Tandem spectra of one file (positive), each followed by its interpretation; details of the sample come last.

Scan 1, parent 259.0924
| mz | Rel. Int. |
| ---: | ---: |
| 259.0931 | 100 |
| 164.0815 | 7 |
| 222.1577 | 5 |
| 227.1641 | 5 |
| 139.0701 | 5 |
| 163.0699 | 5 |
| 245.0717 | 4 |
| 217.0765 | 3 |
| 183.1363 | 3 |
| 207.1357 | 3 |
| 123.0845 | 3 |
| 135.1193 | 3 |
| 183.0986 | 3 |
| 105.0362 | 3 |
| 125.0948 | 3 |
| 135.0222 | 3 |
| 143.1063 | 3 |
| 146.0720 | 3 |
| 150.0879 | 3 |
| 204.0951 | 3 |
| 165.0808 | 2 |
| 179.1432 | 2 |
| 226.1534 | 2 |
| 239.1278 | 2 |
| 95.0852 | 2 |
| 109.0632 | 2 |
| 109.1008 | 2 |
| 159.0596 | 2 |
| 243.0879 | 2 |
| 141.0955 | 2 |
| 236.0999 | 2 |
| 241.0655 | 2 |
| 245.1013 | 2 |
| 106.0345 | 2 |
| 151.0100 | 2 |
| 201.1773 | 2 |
The ion is C13H16NaO4+. Another ion of the same compound would help confirm this. It comes off at 253 s.

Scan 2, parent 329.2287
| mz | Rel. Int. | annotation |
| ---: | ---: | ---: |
| 149.0576 | 100 | C9H9O2+ |
| 105.0324 | 34 | C7H5O+ |
| 157.1237 | 22 |  |
| 311.2237 | 18 |  |
| 293.2103 | 16 | C18H29O3+ (2 H2O lost) |
| 275.1978 | 15 | C18H27O2+ (3 H2O lost) |
| 139.1106 | 15 | C9H15O+ |
| 155.1057 | 13 | C9H15O2+ |
| 277.1795 | 12 | C17H25O3+ (CH8O2 lost) |
| 294.2186 | 12 |  |
| 294.1868 | 10 |  |
| 193.1229 | 10 |  |
| 310.2220 | 8 |  |
| 99.0772 | 8 |  |
| 133.0989 | 7 | C10H13+ |
| 257.1895 | 7 | C18H25O+ (H8O4 lost) |
| 155.0730 | 7 |  |
| 137.0930 | 7 |  |
| 153.1306 | 6 |  |
| 247.2050 | 6 | C17H27O+ (CH6O4 lost) |
| 91.0500 | 6 |  |
| 141.0506 | 6 |  |
| 145.0117 | 6 | C5H5O5+ |
| 179.1067 | 6 | C11H15O2+ |
| 207.8729 | 6 |  |
| 123.1153 | 6 | C9H15+ |
| 127.1113 | 6 | C8H15O+ |
| 191.1124 | 6 |  |
| 135.0776 | 6 |  |
| 197.1370 | 6 |  |
| 265.1761 | 6 | C16H25O3+ (C2H8O2 lost) |
| 276.2121 | 6 |  |
| 105.9464 | 5 |  |
| 266.2140 | 5 |  |
| 314.1634 | 5 |  |
| 315.1121 | 5 |  |
Ion formula probably C18H33O5+. This scan alone may not settle the call. Estimated probability 0.81. It comes off at 266 s.

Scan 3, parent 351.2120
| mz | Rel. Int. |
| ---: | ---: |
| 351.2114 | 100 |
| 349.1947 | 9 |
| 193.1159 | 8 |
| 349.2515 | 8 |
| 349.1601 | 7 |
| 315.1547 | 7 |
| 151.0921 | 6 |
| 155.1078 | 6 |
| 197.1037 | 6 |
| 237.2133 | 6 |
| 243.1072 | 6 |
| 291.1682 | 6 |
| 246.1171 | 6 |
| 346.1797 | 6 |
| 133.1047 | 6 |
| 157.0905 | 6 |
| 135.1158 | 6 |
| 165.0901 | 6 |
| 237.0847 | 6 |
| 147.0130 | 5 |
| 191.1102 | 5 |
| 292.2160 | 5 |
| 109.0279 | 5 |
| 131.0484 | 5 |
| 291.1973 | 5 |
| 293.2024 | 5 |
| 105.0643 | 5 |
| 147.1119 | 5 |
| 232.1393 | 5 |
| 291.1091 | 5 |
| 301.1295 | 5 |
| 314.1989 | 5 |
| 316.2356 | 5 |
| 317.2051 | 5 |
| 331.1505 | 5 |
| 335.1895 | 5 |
The ion is C18H32NaO5+. Another ion of the same compound would help confirm this. It comes off at 262 s.

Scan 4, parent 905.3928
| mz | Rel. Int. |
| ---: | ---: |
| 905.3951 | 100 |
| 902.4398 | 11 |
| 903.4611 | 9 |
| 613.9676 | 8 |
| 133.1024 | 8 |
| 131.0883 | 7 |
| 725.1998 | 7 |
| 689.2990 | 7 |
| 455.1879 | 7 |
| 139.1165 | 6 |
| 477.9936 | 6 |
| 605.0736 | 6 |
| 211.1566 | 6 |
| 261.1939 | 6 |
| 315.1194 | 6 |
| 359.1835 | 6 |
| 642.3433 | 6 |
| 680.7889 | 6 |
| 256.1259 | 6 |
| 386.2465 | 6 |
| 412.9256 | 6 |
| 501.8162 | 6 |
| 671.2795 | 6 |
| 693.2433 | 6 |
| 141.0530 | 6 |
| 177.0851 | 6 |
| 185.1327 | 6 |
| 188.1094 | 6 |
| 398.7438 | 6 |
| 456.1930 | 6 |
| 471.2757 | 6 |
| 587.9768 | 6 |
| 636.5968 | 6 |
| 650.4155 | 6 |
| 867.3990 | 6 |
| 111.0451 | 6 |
Ion formula probably C40H66NaO21+. Another ion of the same compound would help confirm this. It comes off at 277 s.

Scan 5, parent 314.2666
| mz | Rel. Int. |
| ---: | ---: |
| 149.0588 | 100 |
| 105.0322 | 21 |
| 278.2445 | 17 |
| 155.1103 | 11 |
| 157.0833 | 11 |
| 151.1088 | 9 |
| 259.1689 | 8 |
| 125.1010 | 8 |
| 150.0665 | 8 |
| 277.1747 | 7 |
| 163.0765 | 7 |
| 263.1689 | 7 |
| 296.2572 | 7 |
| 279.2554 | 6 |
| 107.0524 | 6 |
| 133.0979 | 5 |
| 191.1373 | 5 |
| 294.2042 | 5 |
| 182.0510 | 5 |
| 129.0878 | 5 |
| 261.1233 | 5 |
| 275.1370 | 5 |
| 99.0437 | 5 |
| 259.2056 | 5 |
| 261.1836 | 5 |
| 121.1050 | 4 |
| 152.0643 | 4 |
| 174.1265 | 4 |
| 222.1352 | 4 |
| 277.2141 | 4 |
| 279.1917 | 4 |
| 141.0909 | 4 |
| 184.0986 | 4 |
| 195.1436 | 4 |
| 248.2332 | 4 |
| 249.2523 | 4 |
Ion formula probably C18H36NO3+. This scan alone may not settle the call. It comes off at 264 s.

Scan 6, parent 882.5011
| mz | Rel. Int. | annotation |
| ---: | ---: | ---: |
| 455.2249 | 100 | C23H35O9+ |
| 415.2274 | 65 |  |
| 450.2674 | 42 | C21H40NO9+ |
| 433.2406 | 36 | C21H37O9+ |
| 245.1372 | 31 | C12H21O5+ |
| 227.1264 | 29 | C12H19O4+ |
| 456.2239 | 25 | C22H34NO9+ |
| 451.2656 | 25 |  |
| 171.1061 | 16 |  |
| 259.1703 | 15 | C17H23O2+ |
| 383.2281 | 13 |  |
| 416.2378 | 13 |  |
| 228.1320 | 12 |  |
| 695.9941 | 12 |  |
| 173.0839 | 11 |  |
| 121.0680 | 10 |  |
| 497.2703 | 10 | C26H41O9+ |
| 553.2968 | 10 |  |
| 813.9373 | 10 |  |
| 373.2179 | 10 |  |
| 449.2123 | 10 |  |
| 648.8749 | 10 |  |
| 274.1584 | 9 | C20H20N+ |
| 370.1936 | 9 |  |
| 143.1064 | 9 | C8H15O2+ |
| 329.1888 | 9 | C24H25O+ |
| 398.2361 | 9 | C17H36NO9+ |
| 405.9178 | 9 |  |
| 594.0764 | 9 |  |
| 641.3458 | 9 |  |
| 184.0738 | 8 | C12H10NO+ |
| 197.1011 | 8 | C7H17O6+ |
| 246.1327 | 8 | C11H20NO5+ |
| 454.2713 | 8 | C31H36NO2+ |
| 510.7944 | 8 |  |
| 584.8906 | 8 |  |
Ion formula probably C42H76NO18+. It comes off at 258 s.

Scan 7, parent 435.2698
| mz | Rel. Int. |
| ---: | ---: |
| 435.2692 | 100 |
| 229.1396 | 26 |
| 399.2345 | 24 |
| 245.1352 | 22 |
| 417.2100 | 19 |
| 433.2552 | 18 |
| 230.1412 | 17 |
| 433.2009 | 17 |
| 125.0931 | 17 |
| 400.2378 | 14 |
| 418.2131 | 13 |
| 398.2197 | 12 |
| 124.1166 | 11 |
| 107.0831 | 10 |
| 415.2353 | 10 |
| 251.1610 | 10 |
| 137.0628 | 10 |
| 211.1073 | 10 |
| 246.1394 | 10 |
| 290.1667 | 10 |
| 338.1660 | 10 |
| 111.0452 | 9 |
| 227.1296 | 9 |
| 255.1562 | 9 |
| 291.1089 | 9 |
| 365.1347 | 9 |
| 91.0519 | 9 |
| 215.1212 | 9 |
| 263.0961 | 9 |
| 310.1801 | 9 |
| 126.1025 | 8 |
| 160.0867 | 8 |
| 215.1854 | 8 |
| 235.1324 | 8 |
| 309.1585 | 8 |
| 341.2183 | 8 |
Ion formula probably C23H40NaO6+. Another ion of the same compound would help confirm this. It comes off at 272 s.

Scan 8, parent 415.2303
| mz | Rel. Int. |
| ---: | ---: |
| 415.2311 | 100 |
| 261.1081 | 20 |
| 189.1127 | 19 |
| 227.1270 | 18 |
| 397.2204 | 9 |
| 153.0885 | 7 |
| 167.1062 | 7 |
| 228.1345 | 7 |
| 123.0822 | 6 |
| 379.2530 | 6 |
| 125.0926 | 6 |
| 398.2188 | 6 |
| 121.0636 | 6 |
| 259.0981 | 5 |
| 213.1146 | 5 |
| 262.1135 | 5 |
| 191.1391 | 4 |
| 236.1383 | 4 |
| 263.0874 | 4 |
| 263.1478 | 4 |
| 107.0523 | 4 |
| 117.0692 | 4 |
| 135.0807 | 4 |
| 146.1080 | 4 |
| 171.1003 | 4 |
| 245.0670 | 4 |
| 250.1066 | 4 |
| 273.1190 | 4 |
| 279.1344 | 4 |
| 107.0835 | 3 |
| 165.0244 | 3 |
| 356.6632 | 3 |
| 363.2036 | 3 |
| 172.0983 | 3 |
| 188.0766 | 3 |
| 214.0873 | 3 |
Ion formula probably C21H35O8+. Another ion of the same compound would help confirm this. It comes off at 255 s.

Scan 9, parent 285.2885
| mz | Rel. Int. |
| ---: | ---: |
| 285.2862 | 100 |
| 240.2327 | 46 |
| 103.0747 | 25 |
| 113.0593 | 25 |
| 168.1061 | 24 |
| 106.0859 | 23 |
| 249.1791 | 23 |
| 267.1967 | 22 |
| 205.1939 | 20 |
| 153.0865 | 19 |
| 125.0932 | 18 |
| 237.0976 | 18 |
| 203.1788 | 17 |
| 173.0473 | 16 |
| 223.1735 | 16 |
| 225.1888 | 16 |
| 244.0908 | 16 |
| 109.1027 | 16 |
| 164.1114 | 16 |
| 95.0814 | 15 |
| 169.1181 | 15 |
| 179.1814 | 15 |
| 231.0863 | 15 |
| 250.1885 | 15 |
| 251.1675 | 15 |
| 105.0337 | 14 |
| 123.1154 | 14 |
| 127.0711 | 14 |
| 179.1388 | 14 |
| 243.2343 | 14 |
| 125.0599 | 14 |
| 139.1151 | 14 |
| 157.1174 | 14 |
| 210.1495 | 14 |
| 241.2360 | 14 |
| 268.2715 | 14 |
Ion formula probably C17H37N2O+. This scan alone may not settle the call. Some main peaks are unassigned, so the spectrum may be mixed. It comes off at 274 s.

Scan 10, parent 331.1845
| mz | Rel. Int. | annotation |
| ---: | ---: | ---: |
| 149.0592 | 100 | C9H9O2+ |
| 105.0328 | 33 | C7H5O+ |
| 150.0606 | 17 |  |
| 177.0880 | 16 |  |
| 157.1197 | 6 | C9H17O2+ |
| 249.1893 | 6 |  |
| 277.2129 | 5 |  |
| 145.1003 | 5 | C11H13+ |
| 187.1506 | 5 |  |
| 331.1813 | 5 |  |
| 149.0860 | 4 |  |
| 215.1795 | 4 | C16H23+ |
| 198.0842 | 4 |  |
| 183.0997 | 4 |  |
| 235.2025 | 4 |  |
| 257.1895 | 4 |  |
| 135.0788 | 4 |  |
| 229.0747 | 4 |  |
| 103.0524 | 3 |  |
| 148.0755 | 3 |  |
| 157.0824 | 3 |  |
| 172.0495 | 3 |  |
| 178.0891 | 3 |  |
| 207.1741 | 3 |  |
| 267.1945 | 3 |  |
| 296.2391 | 3 |  |
| 227.1050 | 3 |  |
| 266.1718 | 3 |  |
| 293.1749 | 3 |  |
| 295.2131 | 3 |  |
| 121.1029 | 3 |  |
| 211.0148 | 3 |  |
| 296.1748 | 3 |  |
| 303.1335 | 3 |  |
| 313.1986 | 3 |  |
| 313.2514 | 3 |  |
Ion formula probably C18H28NaO4+. This scan alone may not settle the call. Estimated probability 0.76. It comes off at 256 s.

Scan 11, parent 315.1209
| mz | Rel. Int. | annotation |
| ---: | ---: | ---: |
| 149.0593 | 100 | C9H9O2+ |
| 105.0343 | 42 | C7H5O+ |
| 150.0608 | 13 |  |
| 189.1105 | 13 |  |
| 106.0365 | 7 |  |
| 195.0102 | 7 |  |
| 135.0453 | 6 |  |
| 259.1575 | 6 |  |
| 263.1962 | 6 |  |
| 140.0795 | 6 |  |
| 201.0645 | 6 |  |
| 108.0544 | 6 |  |
| 178.1051 | 6 |  |
| 260.0961 | 6 |  |
| 144.0748 | 5 |  |
| 233.0988 | 5 |  |
| 253.1690 | 5 |  |
| 123.0779 | 5 | C8H11O+ |
| 185.1137 | 5 |  |
| 202.1005 | 5 |  |
| 203.0711 | 5 | C12H11O3+ |
| 159.0979 | 5 |  |
| 161.1248 | 5 |  |
| 167.1099 | 5 |  |
| 219.0935 | 5 |  |
| 253.1374 | 5 |  |
| 284.2033 | 5 |  |
| 105.0683 | 5 | C8H9+ |
| 109.0642 | 5 | C7H9O+ |
| 123.0470 | 5 |  |
| 145.1028 | 5 |  |
| 151.0764 | 5 |  |
| 171.0992 | 5 |  |
| 193.1241 | 5 |  |
| 233.1915 | 5 |  |
| 262.1876 | 5 |  |
[M+H]+ of C18H18O5; best candidate, uncertain: Diethylene glycol dibenzoate, O=C(OCCOCCOC(=O)c1ccccc1)c1ccccc1. Estimated probability 0.56. It comes off at 260 s.
Structure candidates for C18H18O5 [M+H]+, most likely first: 0.56 Diethylene glycol dibenzoate, O=C(OCCOCCOC(=O)c1ccccc1)c1ccccc1 | 0.44 not listed

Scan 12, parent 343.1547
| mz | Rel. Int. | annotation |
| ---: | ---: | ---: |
| 163.0738 | 100 | C10H11O2+ |
| 105.0329 | 48 | C7H5O+ |
| 164.0791 | 12 |  |
| 291.1961 | 10 |  |
| 137.0977 | 8 |  |
| 183.1389 | 7 |  |
| 106.0339 | 6 |  |
| 167.1088 | 5 |  |
| 265.1770 | 5 |  |
| 325.2050 | 5 |  |
| 295.1937 | 5 |  |
| 107.0482 | 5 | C7H7O+ |
| 233.1580 | 5 |  |
| 273.1926 | 5 |  |
| 95.0503 | 5 | C6H7O+ |
| 153.0987 | 5 |  |
| 155.1076 | 5 | C9H15O2+ |
| 195.0824 | 5 |  |
| 181.0570 | 5 |  |
| 227.0811 | 5 |  |
| 166.0809 | 4 |  |
| 179.0056 | 4 |  |
| 203.0993 | 4 |  |
| 215.1270 | 4 |  |
| 323.2244 | 4 |  |
| 125.0965 | 4 | C8H13O+ |
| 151.0722 | 4 |  |
| 165.1240 | 4 |  |
| 207.0997 | 4 | C12H15O3+ |
| 254.0047 | 4 |  |
| 104.0457 | 4 |  |
| 156.0500 | 4 |  |
| 183.0232 | 4 |  |
| 243.1969 | 4 |  |
| 301.0912 | 4 |  |
| 326.2194 | 4 |  |
Likely Di(propylene glycol) dibenzoate, CC(COCC(C)OC(=O)c1ccccc1)OC(=O)c1ccccc1 or a close isomer (C20H22O5, [M+H]+). Likely class: Benzene and substituted derivatives. Estimated probability 0.75. It comes off at 256 s.
Structure candidates for C20H22O5 [M+H]+, most likely first: 0.48 Di(propylene glycol) dibenzoate, CC(COCC(C)OC(=O)c1ccccc1)OC(=O)c1ccccc1 | 0.08 2-(2-benzoyloxypropoxy)propyl benzoate, CC(COC(=O)c1ccccc1)OCC(C)OC(=O)c1ccccc1 | 0.07 3-(3-benzoyloxypropoxy)propyl benzoate, O=C(OCCCOCCCOC(=O)c1ccccc1)c1ccccc1 | 0.03 3-(2-benzoyloxypropoxy)propyl benzoate, CC(COCCCOC(=O)c1ccccc1)OC(=O)c1ccccc1 | 0.34 not listed

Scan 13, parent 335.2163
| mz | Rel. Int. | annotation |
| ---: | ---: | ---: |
| 335.2183 | 100 | C18H32NaO4+ (precursor) |
| 150.0632 | 87 |  |
| 149.0573 | 44 |  |
| 106.0385 | 20 |  |
| 105.0357 | 19 |  |
| 279.2278 | 18 |  |
| 109.0679 | 13 |  |
| 151.0651 | 13 |  |
| 227.1440 | 13 |  |
| 174.0739 | 11 |  |
| 217.0941 | 11 |  |
| 227.0592 | 11 |  |
| 333.1709 | 11 |  |
| 151.0959 | 10 | C6H15O4+ |
| 201.1322 | 10 |  |
| 233.1551 | 10 | C15H21O2+ |
| 133.1024 | 9 |  |
| 147.0130 | 9 |  |
| 183.1355 | 9 |  |
| 306.1596 | 9 |  |
| 137.1396 | 9 |  |
| 152.0673 | 9 |  |
| 224.0921 | 9 |  |
| 229.1350 | 9 |  |
| 319.2940 | 9 |  |
| 315.1087 | 9 |  |
| 145.1028 | 8 |  |
| 235.1081 | 8 |  |
| 239.1001 | 8 |  |
| 333.2005 | 8 |  |
| 115.0373 | 8 |  |
| 137.0582 | 8 |  |
| 171.1012 | 8 | C9H15O3+ |
| 263.0922 | 8 |  |
| 279.1449 | 8 |  |
| 295.0844 | 8 |  |
Ion formula probably C18H32NaO4+. Another ion of the same compound would help confirm this. Estimated probability 0.74. It comes off at 279 s.

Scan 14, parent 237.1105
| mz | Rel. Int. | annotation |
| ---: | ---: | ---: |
| 163.0737 | 100 | C10H11O2+ (C3H6O2 lost) |
| 105.0324 | 39 | C7H5O+ |
| 115.0743 | 26 | C6H11O2+ |
| 169.0619 | 12 | C12H9O+ (CH8O3 lost) |
| 164.0780 | 9 |  |
| 95.0872 | 8 |  |
| 177.0862 | 8 |  |
| 230.1021 | 8 |  |
| 175.1143 | 7 |  |
| 172.1044 | 7 |  |
| 235.0868 | 7 |  |
| 171.0783 | 6 | C12H11O+ (CH6O3 lost) |
| 163.1145 | 6 |  |
| 235.1257 | 6 |  |
| 106.0331 | 6 |  |
| 189.1141 | 6 |  |
| 222.1232 | 6 |  |
| 199.1521 | 5 |  |
| 227.0530 | 5 |  |
| 193.0827 | 5 | C11H13O3+ (C2H4O lost) |
| 195.1300 | 5 |  |
| 127.0733 | 5 | C7H11O2+ |
| 165.0679 | 5 | C13H9+ (H8O4 lost) |
| 201.0843 | 5 |  |
| 221.1156 | 5 |  |
| 227.1231 | 5 |  |
| 97.0638 | 5 | C6H9O+ |
| 117.0053 | 5 |  |
| 147.1173 | 5 | C11H15+ (C2H2O4 lost) |
| 165.0883 | 5 | C10H13O2+ (C3H4O2 lost) |
| 200.0791 | 5 |  |
| 210.0572 | 5 |  |
| 109.0424 | 4 |  |
| 116.0760 | 4 |  |
| 119.0855 | 4 | C9H11+ |
| 141.0530 | 4 | C7H9O3+ (C6H8O lost) |
Ion C13H17O4+, likely [M+H]+ of C13H16O4; structure open. Likely class: Benzene and substituted derivatives. This scan alone may not settle the call. Estimated probability 0.88. It comes off at 254 s.
Structure candidates for C13H16O4 [M+H]+, most likely first: 0.09 3-propanoyloxypropyl benzoate, CCC(=O)OCCCOC(=O)c1ccccc1 | 0.04 CC(=O)COCC(C)OC(=O)c1ccccc1 (in silico) | 0.87 not listed

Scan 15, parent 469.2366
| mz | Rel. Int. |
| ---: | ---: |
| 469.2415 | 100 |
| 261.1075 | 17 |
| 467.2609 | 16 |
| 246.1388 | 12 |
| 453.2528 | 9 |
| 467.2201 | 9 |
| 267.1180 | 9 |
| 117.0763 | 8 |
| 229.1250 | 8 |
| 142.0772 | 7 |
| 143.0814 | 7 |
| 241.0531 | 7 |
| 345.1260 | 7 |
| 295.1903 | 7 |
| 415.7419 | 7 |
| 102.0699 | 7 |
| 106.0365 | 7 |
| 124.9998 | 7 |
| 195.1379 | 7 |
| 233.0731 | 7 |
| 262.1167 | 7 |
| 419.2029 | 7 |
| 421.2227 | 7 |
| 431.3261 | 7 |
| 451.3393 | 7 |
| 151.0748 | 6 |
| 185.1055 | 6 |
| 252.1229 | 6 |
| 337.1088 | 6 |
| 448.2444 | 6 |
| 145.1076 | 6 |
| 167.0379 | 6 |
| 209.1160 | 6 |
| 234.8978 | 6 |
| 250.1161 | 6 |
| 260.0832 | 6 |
Ion formula probably C22H38NaO9+. Another ion of the same compound would help confirm this. It comes off at 268 s.

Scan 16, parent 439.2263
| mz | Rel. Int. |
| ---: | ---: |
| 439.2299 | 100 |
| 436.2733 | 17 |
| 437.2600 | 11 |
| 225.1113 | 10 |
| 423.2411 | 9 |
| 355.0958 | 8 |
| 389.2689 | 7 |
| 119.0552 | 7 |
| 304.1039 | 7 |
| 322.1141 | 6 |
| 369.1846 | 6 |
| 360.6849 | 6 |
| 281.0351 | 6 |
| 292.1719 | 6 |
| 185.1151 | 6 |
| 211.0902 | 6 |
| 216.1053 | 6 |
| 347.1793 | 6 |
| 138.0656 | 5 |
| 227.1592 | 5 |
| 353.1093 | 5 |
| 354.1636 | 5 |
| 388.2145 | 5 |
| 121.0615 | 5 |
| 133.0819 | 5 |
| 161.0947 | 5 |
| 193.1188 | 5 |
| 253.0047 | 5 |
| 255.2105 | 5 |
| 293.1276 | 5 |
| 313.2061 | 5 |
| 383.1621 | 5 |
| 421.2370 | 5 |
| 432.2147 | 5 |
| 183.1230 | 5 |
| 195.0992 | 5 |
Ion formula probably C21H36NaO8+. Another ion of the same compound would help confirm this. It comes off at 275 s.

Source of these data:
Organism: Homo sapiens
Instrument: maXis
Study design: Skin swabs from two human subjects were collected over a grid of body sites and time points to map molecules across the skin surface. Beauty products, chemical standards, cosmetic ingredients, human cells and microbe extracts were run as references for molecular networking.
Material: skin swab
Data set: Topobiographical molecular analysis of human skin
